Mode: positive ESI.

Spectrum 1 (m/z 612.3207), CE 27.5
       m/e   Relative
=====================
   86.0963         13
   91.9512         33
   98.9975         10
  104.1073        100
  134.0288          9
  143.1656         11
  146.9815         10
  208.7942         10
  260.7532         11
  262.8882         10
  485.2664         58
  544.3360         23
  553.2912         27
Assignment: Fragments with one fitting formula: 104.1073 C5H14NO+, 86.0963 C5H12N+. Often a marker: 104.1073 (choline); isomers are possible. RT = 207 s

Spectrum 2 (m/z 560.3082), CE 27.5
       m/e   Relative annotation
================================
   86.0966         17  C5H12N+
   91.9517          4
  104.1074        100 C5H14NO+
  184.0742          3
  222.0149          3
  339.2892          3
  459.2484          6
  501.2392         15 C23H43KO7P+ loss of C3H9N
  560.3057          3
Assignment: Probably LPC 18:1, C26H52NO7P, as [M+K]+. (p = 0.88). RT = 207 s

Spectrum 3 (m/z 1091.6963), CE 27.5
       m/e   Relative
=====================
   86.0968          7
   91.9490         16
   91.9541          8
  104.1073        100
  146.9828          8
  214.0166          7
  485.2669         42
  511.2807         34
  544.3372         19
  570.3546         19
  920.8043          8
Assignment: Fragments with one fitting formula: 104.1073 C5H14NO+, 86.0968 C5H12N+. Often a marker: 104.1073 (choline); isomers are possible. RT = 207 s

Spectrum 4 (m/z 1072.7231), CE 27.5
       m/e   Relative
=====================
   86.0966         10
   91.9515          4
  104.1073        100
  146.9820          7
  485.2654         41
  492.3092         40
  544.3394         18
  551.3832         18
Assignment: Fragments with one fitting formula: 104.1073 C5H14NO+, 86.0966 C5H12N+. Often a marker: 104.1073 (choline); isomers are possible. RT = 202 s

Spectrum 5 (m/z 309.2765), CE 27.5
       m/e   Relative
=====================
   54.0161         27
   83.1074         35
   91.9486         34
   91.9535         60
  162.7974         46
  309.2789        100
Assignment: Ion formula C20H37O2+; adduct and structure open. This scan alone may not settle the call. RT = 205 s

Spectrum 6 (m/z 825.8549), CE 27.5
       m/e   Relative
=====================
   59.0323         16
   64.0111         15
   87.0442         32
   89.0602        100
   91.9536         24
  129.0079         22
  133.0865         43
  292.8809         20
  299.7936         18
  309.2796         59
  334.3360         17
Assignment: Fragments with one fitting formula: 89.0602 C4H9O2+, 87.0442 C4H7O2+. Often a marker: 89.0602 (polyethylene glycol unit); isomers are possible. RT = 202 s

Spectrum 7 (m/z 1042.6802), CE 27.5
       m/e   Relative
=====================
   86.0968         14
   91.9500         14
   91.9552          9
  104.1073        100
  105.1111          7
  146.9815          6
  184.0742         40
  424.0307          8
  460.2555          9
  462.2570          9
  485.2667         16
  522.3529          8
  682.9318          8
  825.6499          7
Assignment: Fragments with one fitting formula: 104.1073 C5H14NO+, 86.0968 C5H12N+. Often a marker: 104.1073 (choline); isomers are possible. RT = 202 s

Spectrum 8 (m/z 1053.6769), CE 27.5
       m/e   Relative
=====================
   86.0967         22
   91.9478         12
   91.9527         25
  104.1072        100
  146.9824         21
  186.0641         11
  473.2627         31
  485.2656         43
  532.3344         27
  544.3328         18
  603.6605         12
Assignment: Fragments with one fitting formula: 104.1072 C5H14NO+, 86.0967 C5H12N+. Often a marker: 104.1072 (choline), 86.0967 (leucine or isoleucine immonium); isomers are possible. RT = 207 s

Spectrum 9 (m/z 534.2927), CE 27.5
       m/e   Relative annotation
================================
   86.0967         23  C5H12N+
   91.9469          4
   91.9532         12
   95.9160          3
  104.1073        100 C5H14NO+
  169.1098          2
  184.0735          5
  313.2737          4
  433.2287          5 C23H39KO3P+
  469.8312          3
  471.9798          3
  475.2170         13
  477.8816          3
  534.2932          3 precursor
Assignment: Probably LPC 16:0, C24H50NO7P, as [M+K]+. (p = 0.80). RT = 202 s

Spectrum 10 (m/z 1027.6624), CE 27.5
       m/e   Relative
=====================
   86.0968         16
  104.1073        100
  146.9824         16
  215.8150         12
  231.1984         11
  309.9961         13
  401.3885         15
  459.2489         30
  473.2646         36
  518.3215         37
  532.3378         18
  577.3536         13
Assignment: Fragments with one fitting formula: 104.1073 C5H14NO+, 86.0968 C5H12N+. Often a marker: 104.1073 (choline), 86.0968 (leucine or isoleucine immonium); isomers are possible. RT = 205 s

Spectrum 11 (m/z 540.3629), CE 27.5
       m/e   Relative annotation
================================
   60.0812          2
   86.0966          9  C5H12N+
  104.1074        100 C5H14NO+
  125.0001          3
  184.0739         82 C5H15NO4P+
  258.1099          3
  522.3573          6 C26H53NO7P+ loss of H2O
  540.3676         13 precursor
Assignment: Ion C26H55NO8P+, likely [M+H]+ of C26H54NO8P; structure open. Class: Glycerophospholipids. (p = 0.94). RT = 204 s

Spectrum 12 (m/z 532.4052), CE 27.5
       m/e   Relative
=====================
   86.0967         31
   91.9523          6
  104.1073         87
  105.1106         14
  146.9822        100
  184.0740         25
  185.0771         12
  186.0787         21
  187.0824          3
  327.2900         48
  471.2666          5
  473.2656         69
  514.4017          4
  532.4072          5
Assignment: Fragments with one fitting formula: 104.1073 C5H14NO+, 86.0967 C5H12N+. Often a marker: 104.1073 (choline); isomers are possible. The spectrum may be mixed. RT = 203 s

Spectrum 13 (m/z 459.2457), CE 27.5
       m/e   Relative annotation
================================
   52.0686          4
   91.9488          8
   91.9538         11
  146.9821         55 C2H5NaO4P+
  240.1220          5
  313.2748         29 C19H37O3+
  340.0203          6
  459.2490        100 precursor
Assignment: Ion formula probably C21H41NaO7P+. This ion alone may not settle the call. (p = 0.51). RT = 204 s

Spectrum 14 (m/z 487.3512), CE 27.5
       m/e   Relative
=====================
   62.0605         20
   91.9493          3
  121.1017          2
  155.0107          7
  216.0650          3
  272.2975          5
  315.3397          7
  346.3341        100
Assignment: Formula candidates: C29H47N2O4+, score 0.17. Precursor loses C2H8NO4P to 346.3341. Fragments with one fitting formula: 62.0605 C2H8NO+. RT = 204 s

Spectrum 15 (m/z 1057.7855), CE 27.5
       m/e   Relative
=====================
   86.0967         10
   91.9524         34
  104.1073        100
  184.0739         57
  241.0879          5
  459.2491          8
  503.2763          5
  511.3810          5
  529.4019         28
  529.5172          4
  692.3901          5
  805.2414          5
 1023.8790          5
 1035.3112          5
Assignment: Fragments with one fitting formula: 104.1073 C5H14NO+, 86.0967 C5H12N+. Often a marker: 104.1073 (choline); isomers are possible. RT = 202 s

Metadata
Species: Mus musculus
MS platform: Thermo Q Exactive Orbitrap
Sample: medium: control diet; treatment: vehicle; material: blood plasma; chromatography: Reversed phase; Thermo Acclaim C30 (150 x 2.1mm,3um); diet: ctrl; sample source: Plasma
Data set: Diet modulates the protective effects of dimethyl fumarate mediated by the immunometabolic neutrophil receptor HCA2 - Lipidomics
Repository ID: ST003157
